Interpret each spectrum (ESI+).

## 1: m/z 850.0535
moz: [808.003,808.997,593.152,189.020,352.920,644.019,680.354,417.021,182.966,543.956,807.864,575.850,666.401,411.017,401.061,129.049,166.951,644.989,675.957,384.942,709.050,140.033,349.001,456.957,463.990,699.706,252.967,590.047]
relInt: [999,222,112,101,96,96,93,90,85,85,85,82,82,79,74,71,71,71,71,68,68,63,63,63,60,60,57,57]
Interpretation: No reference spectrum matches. No formula scored well. Mass differences fit C3H6 to 808.003. Low-mass fragments fit 140.033 C6H6NO3+. RT 1.0 min.

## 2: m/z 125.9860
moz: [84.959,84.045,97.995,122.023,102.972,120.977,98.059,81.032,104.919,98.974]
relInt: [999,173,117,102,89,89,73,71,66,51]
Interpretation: Probably not a sample metabolite as such: calcium adduct ion, CaC3H4NO2+. (p = 0.65). RT 1.6 min.

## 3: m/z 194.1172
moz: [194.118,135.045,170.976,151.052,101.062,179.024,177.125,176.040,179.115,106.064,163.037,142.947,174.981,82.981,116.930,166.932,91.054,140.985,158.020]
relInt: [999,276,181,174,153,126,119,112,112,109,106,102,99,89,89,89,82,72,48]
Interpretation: Ion formula probably C11H16NO2+. RT 1.0 min.

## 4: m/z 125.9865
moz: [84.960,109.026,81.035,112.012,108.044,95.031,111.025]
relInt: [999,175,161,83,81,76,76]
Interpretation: Likely inorganic or metal-containing ion. A better scan would help confirm this. (p = 0.78). RT 0.9 min.

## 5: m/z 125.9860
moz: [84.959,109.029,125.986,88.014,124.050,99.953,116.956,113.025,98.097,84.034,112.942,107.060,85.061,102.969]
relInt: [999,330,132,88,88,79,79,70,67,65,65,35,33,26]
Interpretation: Likely inorganic or metal-containing ion. (p = 0.80). RT 1.5 min.

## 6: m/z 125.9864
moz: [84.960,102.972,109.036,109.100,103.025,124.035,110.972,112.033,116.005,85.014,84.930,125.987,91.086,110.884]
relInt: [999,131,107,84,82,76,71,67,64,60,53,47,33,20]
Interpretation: Likely inorganic or metal-containing ion. (p = 0.80). RT 1.7 min.

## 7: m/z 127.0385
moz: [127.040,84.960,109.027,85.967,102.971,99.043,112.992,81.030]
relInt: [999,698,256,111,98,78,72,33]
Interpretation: Ion formula probably C6H7O3+. A better scan would help confirm this. RT 1.7 min.

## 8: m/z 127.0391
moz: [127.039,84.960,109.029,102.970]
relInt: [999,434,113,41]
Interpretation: Ion formula probably C6H7O3+. RT 1.8 min.

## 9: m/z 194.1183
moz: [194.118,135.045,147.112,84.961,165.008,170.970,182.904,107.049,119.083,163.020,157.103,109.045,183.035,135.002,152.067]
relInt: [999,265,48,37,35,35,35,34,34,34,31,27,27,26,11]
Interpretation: Ion formula probably C11H16NO2+. A better scan would help confirm this. RT 1.1 min.

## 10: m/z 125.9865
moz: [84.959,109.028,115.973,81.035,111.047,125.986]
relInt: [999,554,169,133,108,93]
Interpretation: Likely inorganic or metal-containing ion. A better scan would help confirm this. (p = 0.76). RT 1.3 min.

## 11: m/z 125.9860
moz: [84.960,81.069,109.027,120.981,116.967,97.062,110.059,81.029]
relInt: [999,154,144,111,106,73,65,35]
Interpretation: Likely inorganic or metal-containing ion. (p = 0.80). RT 1.6 min.

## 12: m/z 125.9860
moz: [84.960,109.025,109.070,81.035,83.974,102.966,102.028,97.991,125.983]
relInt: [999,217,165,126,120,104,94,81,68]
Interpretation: Likely inorganic or metal-containing ion. (p = 0.80). RT 1.6 min.

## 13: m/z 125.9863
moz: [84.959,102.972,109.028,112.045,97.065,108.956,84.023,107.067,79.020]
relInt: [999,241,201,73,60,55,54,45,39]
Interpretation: Probably not a sample metabolite as such: calcium adduct ion, CaC3H4NO2+. (p = 0.65). RT 1.5 min.

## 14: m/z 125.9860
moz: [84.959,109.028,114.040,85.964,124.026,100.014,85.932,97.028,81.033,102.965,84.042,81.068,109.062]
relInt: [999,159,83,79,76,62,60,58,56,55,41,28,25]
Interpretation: Likely inorganic or metal-containing ion. (p = 0.80). RT 1.7 min.

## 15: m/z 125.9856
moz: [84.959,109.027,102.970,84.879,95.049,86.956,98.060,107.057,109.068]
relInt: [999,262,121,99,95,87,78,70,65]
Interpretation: Probably not a sample metabolite as such: calcium adduct ion, CaC3H4NO2+. (p = 0.65). RT 1.7 min.

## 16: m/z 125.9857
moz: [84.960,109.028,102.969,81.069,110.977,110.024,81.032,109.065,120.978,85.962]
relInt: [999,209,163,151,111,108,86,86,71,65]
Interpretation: Probably not a sample metabolite as such: calcium adduct ion, CaC3H4NO2+. (p = 0.65). RT 1.6 min.

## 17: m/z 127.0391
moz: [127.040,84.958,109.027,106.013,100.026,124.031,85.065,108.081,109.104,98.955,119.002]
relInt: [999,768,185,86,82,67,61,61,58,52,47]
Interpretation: Ion formula probably C6H7O3+. RT 1.7 min.

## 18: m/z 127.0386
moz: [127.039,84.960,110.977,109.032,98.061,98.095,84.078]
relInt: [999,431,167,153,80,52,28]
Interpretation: Ion formula probably C6H7O3+. A better scan would help confirm this. RT 1.4 min.

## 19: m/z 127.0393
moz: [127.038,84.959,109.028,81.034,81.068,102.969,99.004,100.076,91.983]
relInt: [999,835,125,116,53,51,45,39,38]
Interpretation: Ion formula probably C6H7O3+. RT 1.6 min.

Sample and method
Mass spectrometer: maXis 4G
This injection: run type: blank; method: maXis 4G LC-MS
Title: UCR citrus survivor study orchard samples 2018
